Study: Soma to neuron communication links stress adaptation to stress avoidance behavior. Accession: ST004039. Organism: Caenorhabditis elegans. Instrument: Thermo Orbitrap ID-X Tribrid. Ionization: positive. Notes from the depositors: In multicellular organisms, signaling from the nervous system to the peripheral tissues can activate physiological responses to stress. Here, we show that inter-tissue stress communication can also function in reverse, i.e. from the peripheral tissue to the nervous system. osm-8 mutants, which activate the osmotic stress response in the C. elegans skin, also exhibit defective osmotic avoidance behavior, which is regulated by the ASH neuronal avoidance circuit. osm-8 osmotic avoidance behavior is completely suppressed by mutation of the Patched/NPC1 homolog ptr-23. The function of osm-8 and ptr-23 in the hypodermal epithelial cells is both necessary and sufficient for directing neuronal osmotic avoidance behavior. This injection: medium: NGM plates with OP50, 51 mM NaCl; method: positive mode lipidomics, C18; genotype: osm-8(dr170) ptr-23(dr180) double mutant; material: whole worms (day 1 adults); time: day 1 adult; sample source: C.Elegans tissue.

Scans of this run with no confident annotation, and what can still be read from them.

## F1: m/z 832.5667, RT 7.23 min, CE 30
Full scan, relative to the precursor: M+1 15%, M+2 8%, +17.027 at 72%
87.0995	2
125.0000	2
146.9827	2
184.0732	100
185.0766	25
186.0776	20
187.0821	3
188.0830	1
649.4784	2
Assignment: [M+H]+ of C44H82NO11P; a weak lead is CCCCCCC=CCCCCCCCC(=O)OCC(COP(=O)([O-])OCC[N+](C)(C)C)OC(=O)CCCCCCC1C(O)CC(O)C1C=CC(O)CCCCC or something close to it.

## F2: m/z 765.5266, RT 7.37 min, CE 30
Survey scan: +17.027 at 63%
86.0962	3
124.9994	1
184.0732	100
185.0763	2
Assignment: Ion C43H75NO8P+, likely [M+H]+ of C43H74NO8P; structure open. What was isolated is the M+1 isotope of that ion.

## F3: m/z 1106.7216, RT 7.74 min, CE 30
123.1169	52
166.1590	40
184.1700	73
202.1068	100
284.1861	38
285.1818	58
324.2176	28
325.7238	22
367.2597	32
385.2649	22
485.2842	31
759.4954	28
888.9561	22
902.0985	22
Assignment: By mass alone: 166.1590 C11H20N+, 123.1169 C9H15+. Formula: undetermined. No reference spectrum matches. The spectrum may be mixed.

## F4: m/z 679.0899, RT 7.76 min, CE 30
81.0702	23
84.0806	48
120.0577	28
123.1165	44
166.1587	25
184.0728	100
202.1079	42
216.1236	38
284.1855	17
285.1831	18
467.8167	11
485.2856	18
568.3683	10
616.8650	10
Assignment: By mass alone: 166.1587 C11H20N+, 123.1165 C9H15+, 84.0806 C5H10N+, 81.0702 C6H9+. Formula: undetermined. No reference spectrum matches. The spectrum may be mixed.

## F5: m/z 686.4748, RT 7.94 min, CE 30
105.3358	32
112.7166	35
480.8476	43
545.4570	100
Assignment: Tentative composition C37H69NO8P+. A better scan would help confirm this. Some main peaks are unassigned, so the spectrum may be mixed.

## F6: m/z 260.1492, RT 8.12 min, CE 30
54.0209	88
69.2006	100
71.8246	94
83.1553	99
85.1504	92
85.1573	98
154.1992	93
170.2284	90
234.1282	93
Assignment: Tentative composition C12H22NO5+. Some main peaks are unassigned, so the spectrum may be mixed.

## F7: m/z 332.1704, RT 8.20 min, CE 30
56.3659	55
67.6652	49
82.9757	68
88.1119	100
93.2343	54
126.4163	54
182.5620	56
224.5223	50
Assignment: Tentative composition C15H26NO7+. Possibly formed in the source. Some main peaks are unassigned, so the spectrum may be mixed. The spectrum may be mixed.

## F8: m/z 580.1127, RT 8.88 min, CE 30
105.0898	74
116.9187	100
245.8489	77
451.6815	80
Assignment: Reads as inorganic or metal-containing ion. The spectrum may be mixed.
